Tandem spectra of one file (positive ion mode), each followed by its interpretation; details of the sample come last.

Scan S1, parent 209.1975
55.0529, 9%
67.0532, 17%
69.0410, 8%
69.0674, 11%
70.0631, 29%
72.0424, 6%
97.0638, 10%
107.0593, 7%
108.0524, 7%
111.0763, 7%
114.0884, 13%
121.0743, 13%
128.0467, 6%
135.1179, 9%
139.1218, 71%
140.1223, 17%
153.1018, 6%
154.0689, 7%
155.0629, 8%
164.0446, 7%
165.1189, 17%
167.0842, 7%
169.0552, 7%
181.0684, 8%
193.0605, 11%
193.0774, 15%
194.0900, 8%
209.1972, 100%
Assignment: No confident formula. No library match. It comes off at 1.7 min.

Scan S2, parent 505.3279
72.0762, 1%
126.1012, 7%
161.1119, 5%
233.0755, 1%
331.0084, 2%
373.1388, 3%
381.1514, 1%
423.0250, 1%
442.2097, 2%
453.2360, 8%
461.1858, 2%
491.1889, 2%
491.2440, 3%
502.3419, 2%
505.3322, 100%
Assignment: The ion is C24H50NaO9+. This ion alone may not settle the call. It comes off at 1.8 min.

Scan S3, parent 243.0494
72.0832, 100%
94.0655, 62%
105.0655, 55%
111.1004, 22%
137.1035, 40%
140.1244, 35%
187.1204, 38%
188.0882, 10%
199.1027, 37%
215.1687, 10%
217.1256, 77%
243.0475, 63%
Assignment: Tentative composition C14H8N2NaO+. This ion alone may not settle the call. It comes off at 1.6 min.

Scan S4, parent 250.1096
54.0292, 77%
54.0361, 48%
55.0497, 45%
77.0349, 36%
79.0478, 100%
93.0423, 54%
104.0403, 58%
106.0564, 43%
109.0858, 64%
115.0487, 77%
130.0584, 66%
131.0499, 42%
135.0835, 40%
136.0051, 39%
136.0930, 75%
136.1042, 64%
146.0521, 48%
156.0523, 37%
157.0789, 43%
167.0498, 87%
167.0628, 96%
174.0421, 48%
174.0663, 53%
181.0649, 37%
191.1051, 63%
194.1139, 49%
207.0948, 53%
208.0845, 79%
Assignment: Tentative composition C11H16N5S+. A better scan would help confirm this. Much of the strong signal is not assigned to this ion. It comes off at 1.8 min.

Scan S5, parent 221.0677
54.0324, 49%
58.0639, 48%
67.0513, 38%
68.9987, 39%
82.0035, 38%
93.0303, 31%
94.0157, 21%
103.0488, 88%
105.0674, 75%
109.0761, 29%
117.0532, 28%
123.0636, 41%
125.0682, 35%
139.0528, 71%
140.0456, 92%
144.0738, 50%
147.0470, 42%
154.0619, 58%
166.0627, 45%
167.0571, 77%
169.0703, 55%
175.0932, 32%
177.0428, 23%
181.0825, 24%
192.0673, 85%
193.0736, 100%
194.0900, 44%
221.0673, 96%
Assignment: Precursor loses CO to 193.0736. By mass alone: 117.0532 C5H9O3+, 109.0761 C6H9N2+, 103.0488 C3H7N2O2+, 58.0639 C3H8N+, 54.0324 C3H4N+. Ranked ion formulas (unconfirmed): C7H14N2O4P+, score 0.10. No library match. It comes off at 1.6 min.

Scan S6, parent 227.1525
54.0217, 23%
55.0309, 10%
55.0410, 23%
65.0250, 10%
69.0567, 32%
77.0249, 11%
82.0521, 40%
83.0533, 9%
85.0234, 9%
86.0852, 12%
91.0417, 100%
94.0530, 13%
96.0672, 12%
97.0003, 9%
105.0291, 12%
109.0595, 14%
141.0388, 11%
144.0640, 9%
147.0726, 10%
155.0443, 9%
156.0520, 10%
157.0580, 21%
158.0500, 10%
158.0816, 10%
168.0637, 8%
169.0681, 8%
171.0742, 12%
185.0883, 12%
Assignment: Ranked ion formulas (unconfirmed): C15H19N2+, score 0.49. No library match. It comes off at 1.4 min.

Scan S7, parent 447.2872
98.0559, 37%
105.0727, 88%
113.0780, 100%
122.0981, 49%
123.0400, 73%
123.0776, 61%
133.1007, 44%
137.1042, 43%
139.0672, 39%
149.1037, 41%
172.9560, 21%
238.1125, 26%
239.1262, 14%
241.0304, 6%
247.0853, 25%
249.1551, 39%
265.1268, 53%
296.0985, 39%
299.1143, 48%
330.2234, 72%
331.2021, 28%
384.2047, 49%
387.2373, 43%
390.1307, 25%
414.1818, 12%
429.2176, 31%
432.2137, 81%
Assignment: Tentative composition C21H44NaO8+. This ion alone may not settle the call. It comes off at 1.7 min.

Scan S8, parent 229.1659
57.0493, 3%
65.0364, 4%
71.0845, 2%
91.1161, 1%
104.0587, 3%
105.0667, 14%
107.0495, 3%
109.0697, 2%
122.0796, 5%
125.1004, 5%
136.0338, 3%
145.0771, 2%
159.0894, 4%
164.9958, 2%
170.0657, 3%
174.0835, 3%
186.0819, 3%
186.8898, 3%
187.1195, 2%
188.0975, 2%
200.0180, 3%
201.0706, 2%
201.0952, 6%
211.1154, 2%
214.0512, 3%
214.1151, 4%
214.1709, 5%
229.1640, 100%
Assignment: Precursor loses C3H6 to 187.1195. By mass alone: 71.0845 C5H11+. No confident formula. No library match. It comes off at 1.6 min.

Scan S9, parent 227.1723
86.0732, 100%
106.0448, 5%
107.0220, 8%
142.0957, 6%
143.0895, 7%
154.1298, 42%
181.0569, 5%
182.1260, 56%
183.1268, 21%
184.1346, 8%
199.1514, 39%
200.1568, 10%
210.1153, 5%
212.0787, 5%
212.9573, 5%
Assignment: Tentative composition C12H23N2O2+. A better scan would help confirm this. It comes off at 1.5 min.

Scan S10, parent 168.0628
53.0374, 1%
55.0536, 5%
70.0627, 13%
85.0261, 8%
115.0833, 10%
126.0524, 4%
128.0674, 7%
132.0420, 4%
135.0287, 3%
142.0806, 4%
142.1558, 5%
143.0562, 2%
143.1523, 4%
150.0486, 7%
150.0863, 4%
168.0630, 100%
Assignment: Tentative composition C6H11NNaO3+. A better scan would help confirm this. It comes off at 1.6 min.

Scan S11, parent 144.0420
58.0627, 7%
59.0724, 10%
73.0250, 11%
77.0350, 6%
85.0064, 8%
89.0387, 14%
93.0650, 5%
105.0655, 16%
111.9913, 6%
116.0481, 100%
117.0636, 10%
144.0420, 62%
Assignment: Precursor loses CO to 116.0481. By mass alone: 89.0387 C7H5+. No confident formula. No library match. It comes off at 1.8 min.

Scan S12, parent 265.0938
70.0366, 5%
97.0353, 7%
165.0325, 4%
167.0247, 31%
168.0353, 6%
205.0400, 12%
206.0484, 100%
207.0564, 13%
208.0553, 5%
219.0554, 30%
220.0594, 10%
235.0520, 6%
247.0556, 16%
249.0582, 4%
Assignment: [M+H]+ of C16H12N2O2; best candidate, uncertain: Perlolyrine, OCc1ccc(-c2nccc3c2[nH]c2ccccc23)o1. A better scan would help confirm this. It comes off at 1.3 min.
Structure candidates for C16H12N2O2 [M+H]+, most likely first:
Perlolyrine, OCc1ccc(-c2nccc3c2[nH]c2ccccc23)o1 (0.52)
something else (0.48)
Peaks:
207.0564 C13H7N2O+

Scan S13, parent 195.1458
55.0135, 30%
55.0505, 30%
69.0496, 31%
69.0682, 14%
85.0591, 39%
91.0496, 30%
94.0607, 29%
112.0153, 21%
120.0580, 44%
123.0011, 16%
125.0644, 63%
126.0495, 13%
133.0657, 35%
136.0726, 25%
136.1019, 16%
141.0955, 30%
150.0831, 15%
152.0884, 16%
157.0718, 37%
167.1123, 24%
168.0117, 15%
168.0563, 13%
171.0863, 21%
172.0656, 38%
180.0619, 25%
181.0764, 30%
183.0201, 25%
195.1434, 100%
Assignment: Precursor loses C3H9N to 136.0726. By mass alone: 69.0682 C5H9+. No confident formula. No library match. It comes off at 1.7 min.

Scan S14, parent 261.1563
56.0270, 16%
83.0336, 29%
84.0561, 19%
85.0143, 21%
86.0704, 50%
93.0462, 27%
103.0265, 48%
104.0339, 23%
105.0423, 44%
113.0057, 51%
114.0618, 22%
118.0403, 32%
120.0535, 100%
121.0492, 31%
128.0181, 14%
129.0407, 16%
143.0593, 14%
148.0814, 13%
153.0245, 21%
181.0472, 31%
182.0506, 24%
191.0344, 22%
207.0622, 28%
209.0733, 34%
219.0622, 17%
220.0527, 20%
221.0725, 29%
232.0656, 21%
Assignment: Tentative composition C15H21N2O2+. A better scan would help confirm this. Much of the strong signal is not assigned to this ion. It comes off at 1.5 min.

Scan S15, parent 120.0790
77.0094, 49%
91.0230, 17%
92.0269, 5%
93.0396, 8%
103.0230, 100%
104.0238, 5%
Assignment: Tentative composition C8H10N+. A better scan would help confirm this. Much of the strong signal is not assigned to this ion. It comes off at 1.3 min.

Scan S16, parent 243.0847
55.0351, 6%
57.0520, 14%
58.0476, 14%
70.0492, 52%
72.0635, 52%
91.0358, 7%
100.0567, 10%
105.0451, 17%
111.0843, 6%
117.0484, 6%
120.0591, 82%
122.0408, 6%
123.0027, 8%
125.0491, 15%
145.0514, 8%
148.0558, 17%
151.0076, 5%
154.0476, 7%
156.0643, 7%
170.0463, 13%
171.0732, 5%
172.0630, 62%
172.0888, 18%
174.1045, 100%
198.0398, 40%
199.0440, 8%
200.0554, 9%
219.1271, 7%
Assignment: Tentative composition C12H11N4O2+. A better scan would help confirm this. Much of the strong signal is not assigned to this ion. It comes off at 1.3 min.

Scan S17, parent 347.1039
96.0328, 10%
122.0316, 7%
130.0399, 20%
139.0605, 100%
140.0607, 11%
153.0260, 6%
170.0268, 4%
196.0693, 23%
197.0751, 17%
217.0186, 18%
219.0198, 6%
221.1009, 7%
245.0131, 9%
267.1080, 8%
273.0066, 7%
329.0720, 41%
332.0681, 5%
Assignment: Tentative composition C20H16ClN4+. A better scan would help confirm this. It comes off at 1.2 min.

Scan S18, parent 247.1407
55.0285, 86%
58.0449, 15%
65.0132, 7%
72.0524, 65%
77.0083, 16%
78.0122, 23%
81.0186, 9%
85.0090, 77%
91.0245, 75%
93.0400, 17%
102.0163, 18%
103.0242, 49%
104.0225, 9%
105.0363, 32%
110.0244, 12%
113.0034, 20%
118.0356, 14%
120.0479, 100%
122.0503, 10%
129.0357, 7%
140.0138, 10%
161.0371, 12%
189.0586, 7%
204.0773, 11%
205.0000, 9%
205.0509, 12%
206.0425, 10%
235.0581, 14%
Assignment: Tentative composition C14H19N2O2+. A better scan would help confirm this. Much of the strong signal is not assigned to this ion. It comes off at 1.4 min.

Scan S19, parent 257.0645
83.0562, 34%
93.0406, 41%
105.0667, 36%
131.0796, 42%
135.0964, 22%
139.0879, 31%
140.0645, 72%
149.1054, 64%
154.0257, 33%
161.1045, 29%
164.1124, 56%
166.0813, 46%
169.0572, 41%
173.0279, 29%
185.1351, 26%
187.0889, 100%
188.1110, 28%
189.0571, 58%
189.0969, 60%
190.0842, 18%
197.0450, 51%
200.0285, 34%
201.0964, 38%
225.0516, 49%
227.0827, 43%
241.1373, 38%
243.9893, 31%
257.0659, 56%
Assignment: Precursor loses C2H4O2 to 197.0450. By mass alone: 131.0796 C5H11N2O2+. No confident formula. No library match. It comes off at 1.7 min.

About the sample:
Species: Antarctic bacteria
Acquired on: Agilent QTOF
Treatment: sodium nitroprusside (SNP)
Medium: YES
Project: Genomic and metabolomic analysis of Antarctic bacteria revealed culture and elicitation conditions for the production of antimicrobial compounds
